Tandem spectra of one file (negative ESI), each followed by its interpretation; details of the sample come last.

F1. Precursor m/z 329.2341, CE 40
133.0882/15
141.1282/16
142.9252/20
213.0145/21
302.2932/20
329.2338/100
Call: Tentative composition C18H33O5-. Retention time: 12.4 min.

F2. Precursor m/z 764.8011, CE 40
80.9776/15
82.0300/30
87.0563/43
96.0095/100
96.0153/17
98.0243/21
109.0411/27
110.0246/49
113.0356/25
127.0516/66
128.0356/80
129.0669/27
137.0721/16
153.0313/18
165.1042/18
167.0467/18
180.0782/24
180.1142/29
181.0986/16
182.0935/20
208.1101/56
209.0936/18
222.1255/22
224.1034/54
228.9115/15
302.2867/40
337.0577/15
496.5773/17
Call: Unassigned. The spectrum may be mixed. Retention time: 12.3 min.

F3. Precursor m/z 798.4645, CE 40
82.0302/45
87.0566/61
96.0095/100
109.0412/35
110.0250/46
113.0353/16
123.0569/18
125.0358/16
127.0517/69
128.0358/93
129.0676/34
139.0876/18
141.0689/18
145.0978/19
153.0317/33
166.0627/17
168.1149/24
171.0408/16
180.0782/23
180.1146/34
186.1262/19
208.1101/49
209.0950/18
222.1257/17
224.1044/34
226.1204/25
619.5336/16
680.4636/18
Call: No annotation. The spectrum may be mixed. Retention time: 12.2 min.

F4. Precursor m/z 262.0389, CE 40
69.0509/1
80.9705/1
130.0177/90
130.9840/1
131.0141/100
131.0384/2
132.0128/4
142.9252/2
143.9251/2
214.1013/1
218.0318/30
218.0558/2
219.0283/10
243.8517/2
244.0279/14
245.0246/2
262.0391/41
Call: Reads as metal adduct ion. Retention time: 12.8 min.

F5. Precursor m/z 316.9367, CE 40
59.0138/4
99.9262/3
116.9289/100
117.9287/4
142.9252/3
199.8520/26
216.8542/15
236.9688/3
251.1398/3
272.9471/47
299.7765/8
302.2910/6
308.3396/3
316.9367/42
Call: Reads as inorganic or metal-containing ion. Retention time: 12.8 min.

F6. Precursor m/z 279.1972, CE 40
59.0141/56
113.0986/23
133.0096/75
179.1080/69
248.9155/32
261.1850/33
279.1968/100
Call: Composition C17H27O3-; not identified further. The spectrum may be mixed. Retention time: 12.7 min.

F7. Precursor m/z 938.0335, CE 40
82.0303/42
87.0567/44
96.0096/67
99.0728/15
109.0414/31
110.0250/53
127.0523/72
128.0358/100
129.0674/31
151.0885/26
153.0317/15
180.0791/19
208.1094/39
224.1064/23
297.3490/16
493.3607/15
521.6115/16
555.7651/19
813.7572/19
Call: Unassigned. The spectrum may be mixed. Retention time: 12.2 min.

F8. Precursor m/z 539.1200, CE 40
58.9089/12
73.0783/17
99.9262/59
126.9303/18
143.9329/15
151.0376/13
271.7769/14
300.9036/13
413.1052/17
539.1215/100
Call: Reads as inorganic or metal-containing ion. Retention time: 12.7 min.

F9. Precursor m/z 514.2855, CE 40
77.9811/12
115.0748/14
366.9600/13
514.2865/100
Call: Tentative composition C26H44NO7S-. This scan alone may not settle the call. Retention time: 12.4 min.

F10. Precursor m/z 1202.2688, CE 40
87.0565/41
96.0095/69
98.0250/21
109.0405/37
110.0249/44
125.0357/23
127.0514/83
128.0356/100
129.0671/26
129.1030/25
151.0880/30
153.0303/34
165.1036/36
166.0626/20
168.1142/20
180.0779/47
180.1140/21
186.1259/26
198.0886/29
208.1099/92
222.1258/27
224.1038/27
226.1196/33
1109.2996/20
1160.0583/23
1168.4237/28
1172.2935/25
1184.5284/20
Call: No annotation. The spectrum may be mixed. Retention time: 12.3 min.

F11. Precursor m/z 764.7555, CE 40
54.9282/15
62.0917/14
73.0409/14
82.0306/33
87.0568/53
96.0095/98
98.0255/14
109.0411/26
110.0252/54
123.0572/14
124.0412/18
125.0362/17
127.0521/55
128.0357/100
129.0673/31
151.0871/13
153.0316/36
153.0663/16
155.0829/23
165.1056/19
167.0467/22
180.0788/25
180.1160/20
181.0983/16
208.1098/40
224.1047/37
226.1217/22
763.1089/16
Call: No confident match or formula. The spectrum may be mixed. Retention time: 12.2 min.

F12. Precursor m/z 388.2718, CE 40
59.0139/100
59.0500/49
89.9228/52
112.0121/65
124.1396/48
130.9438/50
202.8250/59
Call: Tentative composition C20H38NO6-. Much of the strong signal is not assigned to this ion. Retention time: 12.4 min.

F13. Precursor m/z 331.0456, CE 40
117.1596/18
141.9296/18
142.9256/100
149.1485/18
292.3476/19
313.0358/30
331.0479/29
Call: Ranked ion formulas (unconfirmed): C16H16BrN2O- 0.55. The first would be C16H17BrN2O as [M-H]-. Under C16H16BrN2O-: fragments: 313.0358 C16H14BrN2-, 142.9256 C3BrN2-, 141.9296 C4HBrN-. The spectrum may be mixed. Retention time: 12.4 min.

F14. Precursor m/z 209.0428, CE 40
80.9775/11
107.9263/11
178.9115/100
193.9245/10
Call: Reads as inorganic or metal-containing ion. The spectrum may be mixed. Retention time: 12.4 min.

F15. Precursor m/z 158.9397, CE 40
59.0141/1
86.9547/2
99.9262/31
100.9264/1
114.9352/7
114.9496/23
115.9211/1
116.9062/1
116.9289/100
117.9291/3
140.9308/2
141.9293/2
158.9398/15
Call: Reads as inorganic or metal-containing ion. Retention time: 12.2 min.

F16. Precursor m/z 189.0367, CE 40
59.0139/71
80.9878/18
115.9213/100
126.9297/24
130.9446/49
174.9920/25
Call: Reads as inorganic or metal-containing ion. Retention time: 12.2 min.

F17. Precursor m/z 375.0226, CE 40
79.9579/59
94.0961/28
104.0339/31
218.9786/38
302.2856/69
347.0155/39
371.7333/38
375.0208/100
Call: Tentative composition C17H12ClN2O4S-. Retention time: 12.7 min.

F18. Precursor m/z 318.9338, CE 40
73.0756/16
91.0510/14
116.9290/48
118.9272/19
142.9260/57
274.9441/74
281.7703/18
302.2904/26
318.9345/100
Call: Reads as inorganic or metal-containing ion. The spectrum may be mixed. Retention time: 12.7 min.

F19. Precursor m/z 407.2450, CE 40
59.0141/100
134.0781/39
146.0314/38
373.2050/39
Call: Composition C23H35O6-; not identified further. Retention time: 12.1 min.

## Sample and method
Organism or sample type: Mus musculus
Acquired on: Thermo Q Exactive HF hybrid Orbitrap
Study design: Metabolomics of the anterior cingulate cortex of two autism mouse models (Shank3b knockout and FMR1 knockout) compared with their wild-type controls. The design has four mice per genotype plus pooled QC runs.
Genotype: Shank3b knockout
Material: anterior cingulate cortex
Sample metadata: sample source: Anterior Cingulate Cortex; treatment: KO
Project: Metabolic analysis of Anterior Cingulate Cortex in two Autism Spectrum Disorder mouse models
